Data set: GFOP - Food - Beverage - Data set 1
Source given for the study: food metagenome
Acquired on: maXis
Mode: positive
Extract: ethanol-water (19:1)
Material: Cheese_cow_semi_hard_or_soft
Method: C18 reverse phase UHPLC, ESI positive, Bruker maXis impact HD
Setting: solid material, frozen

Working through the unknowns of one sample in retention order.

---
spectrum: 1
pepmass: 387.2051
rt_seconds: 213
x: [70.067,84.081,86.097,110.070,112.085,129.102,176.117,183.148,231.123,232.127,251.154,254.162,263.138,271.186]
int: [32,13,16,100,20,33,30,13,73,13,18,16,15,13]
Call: Small ions: 86.097 C5H12N+, 84.081 C5H10N+. Possible markers: 86.097 (leucine or isoleucine immonium).

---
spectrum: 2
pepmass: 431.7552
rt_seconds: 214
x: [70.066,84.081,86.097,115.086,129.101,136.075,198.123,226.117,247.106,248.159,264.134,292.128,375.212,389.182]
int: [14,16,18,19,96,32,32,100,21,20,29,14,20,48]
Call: Small ions: 115.086 C5H11N2O+, 86.097 C5H12N+, 84.081 C5H10N+, 70.066 C4H8N+. Possible markers: 86.097 (leucine or isoleucine immonium), 84.081 (lysine or pipecolate immonium).

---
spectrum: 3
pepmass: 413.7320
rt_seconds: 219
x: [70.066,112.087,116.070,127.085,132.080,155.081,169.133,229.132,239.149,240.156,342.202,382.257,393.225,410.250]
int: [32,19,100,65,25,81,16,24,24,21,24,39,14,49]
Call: Small ions: 116.070 C5H10NO2+, 70.066 C4H8N+. Possible markers: 70.066 (proline immonium).

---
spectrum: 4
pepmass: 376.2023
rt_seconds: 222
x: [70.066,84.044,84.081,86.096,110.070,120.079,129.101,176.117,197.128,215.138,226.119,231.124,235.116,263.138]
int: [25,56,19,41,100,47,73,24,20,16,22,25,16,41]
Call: Small ions: 86.096 C5H12N+, 84.081 C5H10N+, 84.044 C4H6NO+, 70.066 C4H8N+. Possible markers: 86.096 (leucine or isoleucine immonium), 84.081 (lysine or pipecolate immonium), 84.044 (glutamate or glutamine fragment).

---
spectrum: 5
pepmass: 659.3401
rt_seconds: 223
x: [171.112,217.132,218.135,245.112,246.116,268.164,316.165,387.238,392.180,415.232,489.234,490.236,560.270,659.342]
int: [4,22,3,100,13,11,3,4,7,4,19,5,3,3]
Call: Likely CC(NC(=O)C(N)C(C)C)C(=O)N1CCCC1C(=O)NC(Cc1ccccc1)C(=O)N1CCCC1C(=O)NC(CCC(=O)O)C(=O)O or a close isomer (C32H46N6O9, [M+H]+). Likely class: Carboxylic acids and derivatives.
Structure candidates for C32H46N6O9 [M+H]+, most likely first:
  CC(NC(=O)C(N)C(C)C)C(=O)N1CCCC1C(=O)NC(Cc1ccccc1)C(=O)N1CCCC1C(=O)NC(CCC(=O)O)C(=O)O, p=80%
  other, p=20%
Assigned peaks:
  245.112 = C10H17N2O5+
  659.342 = C32H47N6O9+ (precursor)

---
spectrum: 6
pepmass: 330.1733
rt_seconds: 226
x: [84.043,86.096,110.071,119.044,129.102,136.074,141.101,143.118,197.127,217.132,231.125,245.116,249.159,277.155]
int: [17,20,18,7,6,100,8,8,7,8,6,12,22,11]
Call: Small ions: 143.118 C7H15N2O+, 86.096 C5H12N+. Possible markers: 86.096 (leucine or isoleucine immonium).

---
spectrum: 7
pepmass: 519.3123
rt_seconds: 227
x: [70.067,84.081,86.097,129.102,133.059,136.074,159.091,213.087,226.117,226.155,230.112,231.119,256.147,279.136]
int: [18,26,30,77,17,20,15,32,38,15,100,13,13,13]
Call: Small ions: 159.091 C10H11N2+, 86.097 C5H12N+, 84.081 C5H10N+. Possible markers: 159.091 (tryptophan immonium), 86.097 (leucine or isoleucine immonium), 84.081 (lysine or pipecolate immonium).

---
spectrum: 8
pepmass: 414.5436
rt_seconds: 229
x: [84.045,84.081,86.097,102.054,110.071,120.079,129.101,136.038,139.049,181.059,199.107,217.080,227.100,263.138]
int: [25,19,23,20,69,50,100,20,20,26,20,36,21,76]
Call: Small ions: 110.071 C5H8N3+, 102.054 C4H8NO2+, 86.097 C5H12N+, 84.081 C5H10N+, 84.045 C4H6NO+. Possible markers: 110.071 (histidine immonium), 86.097 (leucine or isoleucine immonium), 84.081 (lysine or pipecolate immonium).

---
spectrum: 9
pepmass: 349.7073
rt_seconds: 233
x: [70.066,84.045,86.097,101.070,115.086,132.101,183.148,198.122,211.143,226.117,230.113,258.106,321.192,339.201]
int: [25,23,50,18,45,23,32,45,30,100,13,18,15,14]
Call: Small ions: 115.086 C5H11N2O+, 101.070 C4H9N2O+, 86.097 C5H12N+, 84.045 C4H6NO+. Possible markers: 86.097 (leucine or isoleucine immonium), 84.045 (glutamate or glutamine fragment).

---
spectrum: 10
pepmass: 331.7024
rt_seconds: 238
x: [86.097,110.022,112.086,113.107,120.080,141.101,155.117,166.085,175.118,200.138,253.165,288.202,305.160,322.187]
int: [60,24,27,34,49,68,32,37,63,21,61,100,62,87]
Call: Small ions: 113.107 C6H13N2+, 112.086 C5H10N3+, 86.097 C5H12N+. Possible markers: 86.097 (leucine or isoleucine immonium).

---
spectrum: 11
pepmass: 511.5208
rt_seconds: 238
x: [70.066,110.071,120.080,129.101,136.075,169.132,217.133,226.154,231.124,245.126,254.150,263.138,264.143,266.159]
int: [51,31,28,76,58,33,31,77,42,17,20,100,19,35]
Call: Small ions: 110.071 C5H8N3+, 70.066 C4H8N+. Possible markers: 110.071 (histidine immonium), 70.066 (proline immonium).

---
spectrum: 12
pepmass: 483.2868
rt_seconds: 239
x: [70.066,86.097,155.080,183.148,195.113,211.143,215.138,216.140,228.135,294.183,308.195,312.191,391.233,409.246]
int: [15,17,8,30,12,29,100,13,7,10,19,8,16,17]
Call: Small ions: 86.097 C5H12N+, 70.066 C4H8N+. Possible markers: 86.097 (leucine or isoleucine immonium).

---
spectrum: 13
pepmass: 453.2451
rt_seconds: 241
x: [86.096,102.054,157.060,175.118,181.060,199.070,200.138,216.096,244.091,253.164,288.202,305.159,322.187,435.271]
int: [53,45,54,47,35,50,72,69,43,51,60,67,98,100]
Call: Small ions: 157.060 C6H9N2O3+, 102.054 C4H8NO2+, 86.096 C5H12N+. Possible markers: 86.096 (leucine or isoleucine immonium).

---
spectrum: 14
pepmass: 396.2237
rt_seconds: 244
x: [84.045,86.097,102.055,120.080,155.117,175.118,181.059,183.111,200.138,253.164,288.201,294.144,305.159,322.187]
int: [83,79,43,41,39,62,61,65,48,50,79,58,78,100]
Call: Precursor loses C3H9NO2 to 305.159. Small ions: 102.055 C4H8NO2+, 86.097 C5H12N+, 84.045 C4H6NO+. Possible markers: 86.097 (leucine or isoleucine immonium), 84.045 (glutamate or glutamine fragment).

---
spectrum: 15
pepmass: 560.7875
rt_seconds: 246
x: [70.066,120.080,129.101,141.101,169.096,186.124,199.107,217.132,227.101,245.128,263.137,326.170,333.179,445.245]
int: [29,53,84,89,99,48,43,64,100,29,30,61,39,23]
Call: Small ions: 70.066 C4H8N+. Possible markers: 70.066 (proline immonium).

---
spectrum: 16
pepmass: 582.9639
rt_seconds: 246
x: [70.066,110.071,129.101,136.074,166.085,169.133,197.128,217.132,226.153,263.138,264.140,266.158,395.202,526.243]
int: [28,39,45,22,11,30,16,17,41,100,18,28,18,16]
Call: Small ions: 110.071 C5H8N3+. Possible markers: 110.071 (histidine immonium).

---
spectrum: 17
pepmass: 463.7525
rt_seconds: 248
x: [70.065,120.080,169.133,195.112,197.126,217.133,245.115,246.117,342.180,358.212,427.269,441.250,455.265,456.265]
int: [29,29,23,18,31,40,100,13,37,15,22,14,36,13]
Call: Small ions: 120.080 C8H10N+, 70.065 C4H8N+. Possible markers: 120.080 (phenylalanine immonium), 70.065 (proline immonium).

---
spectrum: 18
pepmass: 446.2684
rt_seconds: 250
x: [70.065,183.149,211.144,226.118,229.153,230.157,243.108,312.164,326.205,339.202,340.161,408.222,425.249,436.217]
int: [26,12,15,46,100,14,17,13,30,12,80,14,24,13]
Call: Small ions: 70.065 C4H8N+. Possible markers: 70.065 (proline immonium).

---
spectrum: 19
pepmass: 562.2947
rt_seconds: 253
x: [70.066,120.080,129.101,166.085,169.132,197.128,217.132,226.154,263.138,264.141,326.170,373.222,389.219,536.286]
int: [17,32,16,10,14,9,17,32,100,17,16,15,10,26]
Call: Small ions: 120.080 C8H10N+, 70.066 C4H8N+. Possible markers: 120.080 (phenylalanine immonium), 70.066 (proline immonium).

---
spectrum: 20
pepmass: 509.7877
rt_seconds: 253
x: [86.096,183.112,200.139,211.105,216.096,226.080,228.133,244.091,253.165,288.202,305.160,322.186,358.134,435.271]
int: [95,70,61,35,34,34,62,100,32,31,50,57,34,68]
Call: Small ions: 86.096 C5H12N+. Possible markers: 86.096 (leucine or isoleucine immonium).

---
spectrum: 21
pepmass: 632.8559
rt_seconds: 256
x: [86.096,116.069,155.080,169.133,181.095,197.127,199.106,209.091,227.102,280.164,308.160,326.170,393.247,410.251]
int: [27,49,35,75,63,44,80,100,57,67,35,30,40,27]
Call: Small ions: 86.096 C5H12N+. Possible markers: 86.096 (leucine or isoleucine immonium).

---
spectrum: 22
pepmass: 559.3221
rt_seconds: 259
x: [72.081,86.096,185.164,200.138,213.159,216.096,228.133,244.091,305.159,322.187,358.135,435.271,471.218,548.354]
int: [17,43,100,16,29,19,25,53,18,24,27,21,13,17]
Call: Small ions: 86.096 C5H12N+, 72.081 C4H10N+. Possible markers: 86.096 (leucine or isoleucine immonium).

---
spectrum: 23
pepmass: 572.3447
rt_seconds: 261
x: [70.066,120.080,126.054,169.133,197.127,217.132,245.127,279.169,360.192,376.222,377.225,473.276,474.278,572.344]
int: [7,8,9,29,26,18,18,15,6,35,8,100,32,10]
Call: Tentatively CC(C)CC(NC(=O)C(Cc1ccccc1)NC(=O)C1CCCN1C(=O)C1CCCN1C(=O)C(N)C(C)C)C(=O)O or a related isomer (C30H45N5O6, [M+H]+). Likely class: Polypeptides.
Structure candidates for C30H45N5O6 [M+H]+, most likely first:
  CC(C)CC(NC(=O)C(Cc1ccccc1)NC(=O)C1CCCN1C(=O)C1CCCN1C(=O)C(N)C(C)C)C(=O)O, p=55%
  CCC(C)C(NC(=O)C(Cc1ccccc1)NC(=O)C1CCCN1C(=O)C1CCCN1C(=O)C(N)C(C)C)C(=O)O (in silico), p=5%
  other, p=40%
Assigned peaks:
  70.066 = C4H8N+
  120.080 = C8H10N+
  169.133 = C9H17N2O+
  197.127 = C8H15N5O+•
  360.192 = C19H26N3O4+
  376.222 = C20H30N3O4+
  473.276 = C25H37N4O5+
  572.344 = C30H46N5O6+ (precursor)

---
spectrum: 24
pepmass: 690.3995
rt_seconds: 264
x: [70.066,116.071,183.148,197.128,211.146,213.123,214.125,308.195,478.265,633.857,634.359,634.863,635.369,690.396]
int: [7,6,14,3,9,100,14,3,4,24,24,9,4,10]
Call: Small ions: 116.071 C5H10NO2+, 70.066 C4H8N+.

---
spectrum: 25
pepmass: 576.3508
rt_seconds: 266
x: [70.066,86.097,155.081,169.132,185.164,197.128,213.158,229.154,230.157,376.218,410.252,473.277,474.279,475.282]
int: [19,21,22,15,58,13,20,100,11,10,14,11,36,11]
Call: Small ions: 86.097 C5H12N+, 70.066 C4H8N+. Possible markers: 86.097 (leucine or isoleucine immonium), 70.066 (proline immonium).

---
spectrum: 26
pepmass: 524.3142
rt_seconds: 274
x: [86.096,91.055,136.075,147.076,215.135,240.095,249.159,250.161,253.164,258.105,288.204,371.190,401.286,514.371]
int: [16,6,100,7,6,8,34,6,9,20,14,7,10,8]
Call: Small ions: 147.076 C5H11N2O3+, 91.055 C7H7+, 86.096 C5H12N+. Possible markers: 86.096 (leucine or isoleucine immonium).

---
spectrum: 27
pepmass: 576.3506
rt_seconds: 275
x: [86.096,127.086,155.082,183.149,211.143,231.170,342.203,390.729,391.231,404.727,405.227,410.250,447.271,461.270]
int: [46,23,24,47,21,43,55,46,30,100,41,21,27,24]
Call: Small ions: 86.096 C5H12N+. Possible markers: 86.096 (leucine or isoleucine immonium).

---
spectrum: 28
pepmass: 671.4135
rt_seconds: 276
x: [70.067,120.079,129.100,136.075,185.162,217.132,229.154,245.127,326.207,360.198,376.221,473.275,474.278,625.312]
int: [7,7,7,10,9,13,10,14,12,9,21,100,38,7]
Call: Ion C35H55N6O7+, likely [M+H]+ of C35H54N6O7; structure open.
Structure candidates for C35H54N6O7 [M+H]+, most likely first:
  CC(C)CC(NC(=O)C(Cc1ccccc1)NC(=O)C1CCCN1C(=O)C1CCCN1C(=O)C(NC(=O)C(N)C(C)C)C(C)C)C(=O)O, p=25%
  CCC(C)C(NC(=O)C(Cc1ccccc1)NC(=O)C1CCCN1C(=O)C1CCCN1C(=O)C(NC(=O)C(N)C(C)C)C(C)C)C(=O)O (in silico), p=4%
  other, p=71%
Assigned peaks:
  136.075 = C8H10NO+
  229.154 = C11H21N2O3+
  326.207 = C16H28N3O4+
  473.275 = C25H37N4O5+

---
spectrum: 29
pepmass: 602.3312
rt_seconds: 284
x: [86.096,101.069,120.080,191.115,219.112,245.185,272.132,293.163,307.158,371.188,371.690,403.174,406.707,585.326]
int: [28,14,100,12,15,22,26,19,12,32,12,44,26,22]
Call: Small ions: 120.080 C8H10N+, 86.096 C5H12N+. Possible markers: 120.080 (phenylalanine immonium), 86.096 (leucine or isoleucine immonium).
